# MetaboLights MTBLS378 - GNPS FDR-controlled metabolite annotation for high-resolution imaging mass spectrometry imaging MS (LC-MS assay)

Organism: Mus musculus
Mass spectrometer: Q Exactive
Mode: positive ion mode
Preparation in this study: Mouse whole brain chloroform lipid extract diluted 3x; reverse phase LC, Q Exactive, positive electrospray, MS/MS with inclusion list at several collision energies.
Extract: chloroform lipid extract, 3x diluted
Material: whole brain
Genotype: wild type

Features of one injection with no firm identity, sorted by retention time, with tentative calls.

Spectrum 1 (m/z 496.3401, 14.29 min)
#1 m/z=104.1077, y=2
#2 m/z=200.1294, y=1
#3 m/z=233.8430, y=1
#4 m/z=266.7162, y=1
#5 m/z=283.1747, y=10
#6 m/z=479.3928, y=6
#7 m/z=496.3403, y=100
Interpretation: Ion formula C24H51NO7P+; adduct and structure open. This scan alone may not settle the call.

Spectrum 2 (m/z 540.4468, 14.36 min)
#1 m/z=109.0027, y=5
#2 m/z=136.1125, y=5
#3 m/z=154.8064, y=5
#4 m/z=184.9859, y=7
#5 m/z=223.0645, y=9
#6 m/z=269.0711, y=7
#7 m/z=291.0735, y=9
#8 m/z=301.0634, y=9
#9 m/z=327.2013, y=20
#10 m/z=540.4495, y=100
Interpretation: Ion formula C28H62NO8+; adduct and structure open. This scan alone may not settle the call.

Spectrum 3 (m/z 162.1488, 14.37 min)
#1 m/z=71.0432, y=31
#2 m/z=71.0477, y=54
#3 m/z=79.0196, y=6
#4 m/z=86.0971, y=14, label=C5H12N+
#5 m/z=102.0917, y=7, label=C5H12NO+
#6 m/z=118.9791, y=5
#7 m/z=126.1281, y=10, label=C8H16N+
#8 m/z=127.1118, y=9, label=C8H15O+
#9 m/z=144.1385, y=59, label=C8H18NO+
#10 m/z=162.1492, y=100, label=C8H20NO2+ (precursor)
Interpretation: Ion formula probably C8H20NO2+. The call may need more than this one scan. Estimated probability 0.81.

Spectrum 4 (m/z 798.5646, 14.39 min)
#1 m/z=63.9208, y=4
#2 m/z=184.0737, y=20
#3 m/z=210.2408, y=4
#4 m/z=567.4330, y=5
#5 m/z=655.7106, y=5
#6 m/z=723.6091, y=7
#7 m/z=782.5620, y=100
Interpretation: Ion formula probably C44H81NO9P+. This scan alone may not settle the call.

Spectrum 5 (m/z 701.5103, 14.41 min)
#1 m/z=346.4122, y=6
#2 m/z=490.1291, y=7
#3 m/z=529.9768, y=7
#4 m/z=571.3083, y=7
#5 m/z=603.5339, y=100, label=C39H71O4+
#6 m/z=617.1249, y=6
Interpretation: C39H74O8P+; most likely C39H73O8P as [M+H]+. No structure assigned. Class: Glycerophospholipids. Estimated probability 0.77.

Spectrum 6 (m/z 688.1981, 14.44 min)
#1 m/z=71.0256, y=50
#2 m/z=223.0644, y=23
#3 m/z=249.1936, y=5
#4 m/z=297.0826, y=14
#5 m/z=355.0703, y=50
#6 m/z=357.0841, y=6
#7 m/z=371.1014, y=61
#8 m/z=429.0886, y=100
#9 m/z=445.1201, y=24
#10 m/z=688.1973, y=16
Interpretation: Reads as siloxane background ion. This scan alone may not settle the call. Estimated probability 0.93.

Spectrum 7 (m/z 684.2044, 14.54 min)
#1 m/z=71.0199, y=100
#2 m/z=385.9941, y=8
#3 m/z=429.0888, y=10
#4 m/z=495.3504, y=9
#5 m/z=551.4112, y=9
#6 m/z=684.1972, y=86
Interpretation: Reads as siloxane background ion. This scan alone may not settle the call. Estimated probability 0.93.

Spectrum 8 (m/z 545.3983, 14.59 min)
#1 m/z=71.0475, y=21
#2 m/z=415.3354, y=100
#3 m/z=527.3884, y=23, label=C29H55N2O4S+
#4 m/z=545.4004, y=8, label=C29H57N2O5S+ (precursor)
Interpretation: C29H57N2O5S+; most likely C29H56N2O5S as [M+H]+. No structure assigned. Class: Fatty Acyls. This scan alone may not settle the call. Estimated probability 0.88.
Possible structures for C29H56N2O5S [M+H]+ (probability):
CCCCCCCCCCCCCCCCCC(=O)SCCNC(=O)CCNC(=O)C(O)C(C)(C)CO (in silico): 0.14
other: 0.86

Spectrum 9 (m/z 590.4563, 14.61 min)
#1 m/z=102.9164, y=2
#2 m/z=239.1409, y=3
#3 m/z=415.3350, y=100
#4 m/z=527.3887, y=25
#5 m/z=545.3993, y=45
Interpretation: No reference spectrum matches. Ranked ion formulas (unconfirmed): C39H60NO3+ 0.31. Mass differences fit C2H7N to 545.3993.

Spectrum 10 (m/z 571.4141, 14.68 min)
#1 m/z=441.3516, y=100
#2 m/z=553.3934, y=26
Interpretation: C31H59N2O5S+; most likely C31H58N2O5S as [M+H]+. No structure assigned. This scan alone may not settle the call. Estimated probability 0.76.
Possible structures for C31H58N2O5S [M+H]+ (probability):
CCCCCCCCC=CCCCCCCCCCC(=O)SCCNC(=O)CCNC(=O)C(O)C(C)(C)CO (in silico): 0.11
other: 0.89

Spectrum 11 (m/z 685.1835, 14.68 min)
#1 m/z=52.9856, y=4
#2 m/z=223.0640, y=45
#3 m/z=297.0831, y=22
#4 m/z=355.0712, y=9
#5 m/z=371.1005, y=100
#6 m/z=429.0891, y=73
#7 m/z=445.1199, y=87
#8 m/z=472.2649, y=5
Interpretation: Reads as siloxane background ion. Estimated probability 0.95.

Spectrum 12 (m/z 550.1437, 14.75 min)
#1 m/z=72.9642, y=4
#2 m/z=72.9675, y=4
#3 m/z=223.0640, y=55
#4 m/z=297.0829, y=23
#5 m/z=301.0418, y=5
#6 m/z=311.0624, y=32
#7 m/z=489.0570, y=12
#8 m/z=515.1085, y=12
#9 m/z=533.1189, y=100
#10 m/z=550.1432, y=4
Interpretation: Reads as siloxane background ion. This scan alone may not settle the call. Estimated probability 0.93.

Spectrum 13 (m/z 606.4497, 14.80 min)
#1 m/z=54.0013, y=1
#2 m/z=72.8803, y=1
#3 m/z=85.1150, y=1
#4 m/z=144.1483, y=2
#5 m/z=184.0737, y=15, label=C5H15NO4P+
#6 m/z=311.6638, y=2
#7 m/z=606.4548, y=100, label=C32H65NO7P+ (precursor)
Interpretation: Likely the lipid PC O-24:1 (C32H64NO7P, [M+H]+). Estimated probability 0.82.

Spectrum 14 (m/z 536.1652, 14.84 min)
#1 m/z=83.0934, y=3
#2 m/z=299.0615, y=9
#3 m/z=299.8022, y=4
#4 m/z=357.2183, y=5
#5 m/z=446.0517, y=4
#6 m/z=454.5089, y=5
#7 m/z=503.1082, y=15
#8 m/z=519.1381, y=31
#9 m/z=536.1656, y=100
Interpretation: Reads as siloxane background ion. This scan alone may not settle the call. Estimated probability 0.93.

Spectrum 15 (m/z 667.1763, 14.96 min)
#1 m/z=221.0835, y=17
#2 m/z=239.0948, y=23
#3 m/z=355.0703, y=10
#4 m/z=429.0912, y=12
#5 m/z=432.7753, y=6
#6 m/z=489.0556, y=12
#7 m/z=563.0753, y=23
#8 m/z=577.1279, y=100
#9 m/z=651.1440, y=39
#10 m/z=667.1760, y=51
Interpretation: Reads as siloxane background ion. This scan alone may not settle the call. Estimated probability 0.93.

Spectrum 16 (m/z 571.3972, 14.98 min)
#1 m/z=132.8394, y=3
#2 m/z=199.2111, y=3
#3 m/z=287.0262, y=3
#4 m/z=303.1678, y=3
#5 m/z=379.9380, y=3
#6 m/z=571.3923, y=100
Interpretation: Ion formula probably C33H56NaO6+. This ion alone may not settle the call.

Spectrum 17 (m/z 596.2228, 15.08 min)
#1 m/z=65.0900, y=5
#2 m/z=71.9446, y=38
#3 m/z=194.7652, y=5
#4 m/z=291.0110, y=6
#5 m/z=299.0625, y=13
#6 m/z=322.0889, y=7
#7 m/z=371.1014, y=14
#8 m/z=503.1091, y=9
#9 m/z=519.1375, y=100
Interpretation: Reads as siloxane background ion. This scan alone may not settle the call. Estimated probability 0.93.

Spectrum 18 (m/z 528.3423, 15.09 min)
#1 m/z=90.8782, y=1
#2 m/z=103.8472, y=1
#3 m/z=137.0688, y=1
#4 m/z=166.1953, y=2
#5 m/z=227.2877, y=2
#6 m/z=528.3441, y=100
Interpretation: Ion formula C26H52NNaO6P+; adduct and structure open. This scan alone may not settle the call.

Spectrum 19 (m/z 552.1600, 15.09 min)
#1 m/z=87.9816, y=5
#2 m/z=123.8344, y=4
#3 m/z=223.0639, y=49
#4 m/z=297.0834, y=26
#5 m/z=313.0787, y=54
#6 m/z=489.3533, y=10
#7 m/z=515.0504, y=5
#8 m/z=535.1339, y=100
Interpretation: Reads as siloxane background ion. Estimated probability 0.95.

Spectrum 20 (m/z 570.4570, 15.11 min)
#1 m/z=63.9877, y=2
#2 m/z=143.0158, y=3
#3 m/z=245.2153, y=3
#4 m/z=371.2285, y=13, label=C16H35O9+
#5 m/z=570.4571, y=100, label=C29H64NO9+ (precursor)
Interpretation: Ion formula probably C29H64NO9+. This scan alone may not settle the call. Estimated probability 0.88.

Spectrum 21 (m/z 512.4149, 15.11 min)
#1 m/z=72.0943, y=18
#2 m/z=102.9317, y=3
#3 m/z=161.8689, y=4
#4 m/z=171.8448, y=3
#5 m/z=181.1249, y=3
#6 m/z=327.2026, y=21, label=C14H31O8+
#7 m/z=346.7593, y=3
#8 m/z=414.8029, y=4
#9 m/z=495.3857, y=13, label=C26H55O8+
#10 m/z=512.4152, y=100, label=C26H58NO8+ (precursor)
Interpretation: C26H58NO8+; most likely C26H54O8 as [M+NH4]+. No structure assigned. Class: Organooxygen compounds. This scan alone may not settle the call. Estimated probability 0.91.
Possible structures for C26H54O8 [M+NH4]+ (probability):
Dodecylheptaglycol, CCCCCCCCCCCCOCCOCCOCCOCCOCCOCCOCCO: 0.16
CCCCCCCCCCC(C)OCCOCCOCCOCCOCCOCCOCCO (in silico): 0.06
CCCCCCCC(CCCC)OCCOCCOCCOCCOCCOCCOCCO: 0.05
other: 0.73

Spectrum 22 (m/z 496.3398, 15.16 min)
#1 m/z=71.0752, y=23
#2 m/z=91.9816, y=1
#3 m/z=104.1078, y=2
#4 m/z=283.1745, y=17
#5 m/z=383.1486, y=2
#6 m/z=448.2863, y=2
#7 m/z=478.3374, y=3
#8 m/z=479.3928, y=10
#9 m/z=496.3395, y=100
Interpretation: Ion formula C24H51NO7P+; adduct and structure open. This scan alone may not settle the call.

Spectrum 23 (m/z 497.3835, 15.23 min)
#1 m/z=157.0327, y=7
#2 m/z=199.0597, y=10, label=C9H11O5+
#3 m/z=228.0172, y=6
#4 m/z=255.1234, y=100, label=C13H19O5+
#5 m/z=449.5328, y=7
Interpretation: C29H53O6+; most likely C29H52O6 as [M+H]+. No structure assigned. This scan alone may not settle the call. Estimated probability 0.76.

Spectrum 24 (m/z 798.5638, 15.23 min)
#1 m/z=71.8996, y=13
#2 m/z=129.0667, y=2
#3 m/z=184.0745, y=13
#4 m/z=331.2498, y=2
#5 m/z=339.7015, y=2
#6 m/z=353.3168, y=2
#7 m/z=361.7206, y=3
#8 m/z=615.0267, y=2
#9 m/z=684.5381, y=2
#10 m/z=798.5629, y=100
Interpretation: Ion formula probably C44H81NO9P+.

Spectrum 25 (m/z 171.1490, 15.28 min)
#1 m/z=61.0168, y=7
#2 m/z=72.0451, y=7, label=C3H6NO+
#3 m/z=85.0768, y=15, label=C4H9N2+
#4 m/z=89.0718, y=42, label=C3H9N2O+
#5 m/z=100.1126, y=27, label=C6H14N+
#6 m/z=113.1079, y=52, label=C6H13N2+
#7 m/z=127.1236, y=13, label=C7H15N2+
#8 m/z=154.1234, y=8, label=C9H16NO+
#9 m/z=154.1346, y=36
#10 m/z=171.1497, y=100, label=C9H19N2O+ (precursor)
Interpretation: C9H19N2O+; most likely C9H18N2O as [M+H]+. No structure assigned. Estimated probability 0.82.

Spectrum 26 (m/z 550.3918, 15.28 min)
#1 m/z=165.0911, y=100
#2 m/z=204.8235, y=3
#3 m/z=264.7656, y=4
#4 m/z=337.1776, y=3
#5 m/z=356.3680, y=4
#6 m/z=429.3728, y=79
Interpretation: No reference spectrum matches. Ranked ion formulas (unconfirmed): C35H52NO4+ 0.13.

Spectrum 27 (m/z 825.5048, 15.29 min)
#1 m/z=71.0516, y=5
#2 m/z=71.0556, y=27
#3 m/z=184.0737, y=4
#4 m/z=269.2272, y=3
#5 m/z=361.2735, y=100, label=C23H37O3+
#6 m/z=385.2738, y=97
#7 m/z=464.2994, y=9
#8 m/z=576.4313, y=3
#9 m/z=636.4431, y=4
#10 m/z=723.6893, y=3
Interpretation: Ion formula probably C48H74O9P+. This ion alone may not settle the call. Estimated probability 0.66.

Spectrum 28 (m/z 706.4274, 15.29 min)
#1 m/z=66.0362, y=6
#2 m/z=174.0090, y=6
#3 m/z=184.0740, y=57, label=C5H15NO4P+
#4 m/z=286.2474, y=6
#5 m/z=297.9973, y=6
#6 m/z=371.3384, y=6
#7 m/z=672.4208, y=13
#8 m/z=688.4164, y=61, label=C35H63NO10P+
#9 m/z=706.4301, y=100, label=C35H65NO11P+ (precursor)
Interpretation: Ion formula probably C35H65NO11P+.

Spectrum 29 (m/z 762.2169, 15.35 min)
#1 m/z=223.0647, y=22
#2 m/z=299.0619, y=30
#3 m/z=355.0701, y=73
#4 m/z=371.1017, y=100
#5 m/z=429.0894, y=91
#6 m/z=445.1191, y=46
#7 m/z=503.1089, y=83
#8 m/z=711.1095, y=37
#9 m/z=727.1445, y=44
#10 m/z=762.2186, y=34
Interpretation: Reads as siloxane background ion. Estimated probability 0.95.

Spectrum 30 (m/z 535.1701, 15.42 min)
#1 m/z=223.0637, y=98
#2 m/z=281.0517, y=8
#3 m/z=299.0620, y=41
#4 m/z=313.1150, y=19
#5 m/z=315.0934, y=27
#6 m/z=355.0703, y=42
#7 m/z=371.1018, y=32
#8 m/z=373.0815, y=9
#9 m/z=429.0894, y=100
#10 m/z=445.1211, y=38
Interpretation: Reads as siloxane background ion. Estimated probability 0.95.

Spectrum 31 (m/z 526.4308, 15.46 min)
#1 m/z=69.1009, y=2
#2 m/z=88.0419, y=2
#3 m/z=240.0685, y=2
#4 m/z=244.1773, y=2
#5 m/z=277.1416, y=2
#6 m/z=327.2011, y=24, label=C14H31O8+
#7 m/z=355.1973, y=3
#8 m/z=446.9550, y=3
#9 m/z=509.4059, y=13, label=C27H57O8+
#10 m/z=526.4320, y=100, label=C27H60NO8+ (precursor)
Interpretation: C27H60NO8+; most likely C27H56O8 as [M+NH4]+. No structure assigned. Class: Organooxygen compounds. This scan alone may not settle the call. Estimated probability 0.86.

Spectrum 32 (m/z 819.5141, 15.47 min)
#1 m/z=75.0487, y=4
#2 m/z=107.0836, y=5
#3 m/z=184.0740, y=21
#4 m/z=233.9566, y=5
#5 m/z=251.7643, y=5
#6 m/z=341.7789, y=6
#7 m/z=361.2731, y=96, label=C23H37O3+
#8 m/z=362.2778, y=100
#9 m/z=364.8900, y=6
#10 m/z=533.7126, y=6
Interpretation: Ion formula probably C46H76O10P+. This scan alone may not settle the call. Estimated probability 0.69.

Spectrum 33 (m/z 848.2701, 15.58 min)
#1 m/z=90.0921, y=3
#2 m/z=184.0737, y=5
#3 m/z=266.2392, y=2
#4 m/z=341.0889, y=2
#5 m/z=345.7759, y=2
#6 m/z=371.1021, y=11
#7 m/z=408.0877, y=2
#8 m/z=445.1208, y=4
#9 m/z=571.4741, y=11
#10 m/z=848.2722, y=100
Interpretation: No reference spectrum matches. Formula: undetermined. Fragments with one fitting formula: 90.0921 C4H12NO+.

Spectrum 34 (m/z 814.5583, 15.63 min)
#1 m/z=114.9434, y=3
#2 m/z=184.0363, y=3
#3 m/z=184.0735, y=92, label=C5H15NO4P+
#4 m/z=203.8815, y=3
#5 m/z=367.8685, y=4
#6 m/z=723.5505, y=5
#7 m/z=778.5458, y=4
#8 m/z=780.5566, y=33
#9 m/z=796.5512, y=100, label=C44H79NO9P+
#10 m/z=814.5604, y=92, label=C44H81NO10P+ (precursor)
Interpretation: Ion formula probably C44H81NO10P+. Class: Glycerophospholipids. Estimated probability 0.83.
